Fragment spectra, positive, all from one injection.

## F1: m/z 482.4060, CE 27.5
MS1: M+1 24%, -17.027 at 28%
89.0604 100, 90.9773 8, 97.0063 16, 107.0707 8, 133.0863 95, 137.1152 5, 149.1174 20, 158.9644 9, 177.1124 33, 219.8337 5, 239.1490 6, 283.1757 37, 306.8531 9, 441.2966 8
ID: Ion C25H56NO7+, likely [M+NH4]+ of C25H52O7; structure open. Likely class: Organooxygen compounds. Confidence 0.89. RT = 8.2 min.
Possible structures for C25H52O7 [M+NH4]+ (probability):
  CCCCCCCCCCCCCOCCOCCOCCOCCOCCOCCO (0.27)
  CCCCCCCCCCCC(C)OCCOCCOCCOCCOCCOCCO (in silico) (0.08)
  something else (0.65)

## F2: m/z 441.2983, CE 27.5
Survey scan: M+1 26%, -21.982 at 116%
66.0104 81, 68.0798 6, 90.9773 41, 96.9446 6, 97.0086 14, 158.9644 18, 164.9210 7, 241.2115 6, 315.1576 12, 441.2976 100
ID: Likely Diisononyl phthalate, CC(C)CCCCCCOC(=O)c1ccccc1C(=O)OCCCCCCC(C)C or a close isomer (C26H42O4, [M+Na]+). Likely class: Benzene and substituted derivatives. Confidence 0.78. RT = 8.2 min.
Possible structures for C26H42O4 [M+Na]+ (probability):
  Diisononyl phthalate, CC(C)CCCCCCOC(=O)c1ccccc1C(=O)OCCCCCCC(C)C (0.32)
  Bis(3,5,5-trimethylhexyl) phthalate, CC(CCOC(=O)c1ccccc1C(=O)OCCC(C)CC(C)(C)C)CC(C)(C)C (0.11)
  Dinonyl phthalate, CCCCCCCCCOC(=O)c1ccccc1C(=O)OCCCCCCCCC (0.08)
  something else (0.49)

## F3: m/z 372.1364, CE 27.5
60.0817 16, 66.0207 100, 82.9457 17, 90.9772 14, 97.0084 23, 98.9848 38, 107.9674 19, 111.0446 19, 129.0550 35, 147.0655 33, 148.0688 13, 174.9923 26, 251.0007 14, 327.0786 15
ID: Low-mass fragments fit 147.0655 C6H11O4+, 129.0550 C6H9O3+, 111.0446 C6H7O2+. The spectrum may be mixed. RT = 8.2 min

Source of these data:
Source: Homo sapiens
Mass spectrometer: Thermo Q Exactive Orbitrap
Method: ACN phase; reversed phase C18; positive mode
Time: day 0
Material: Adipocyte spheroids
Treatment: adipogenic differentiation cocktail
Strain: TERT-hWA
Extract: ACN phase
Project: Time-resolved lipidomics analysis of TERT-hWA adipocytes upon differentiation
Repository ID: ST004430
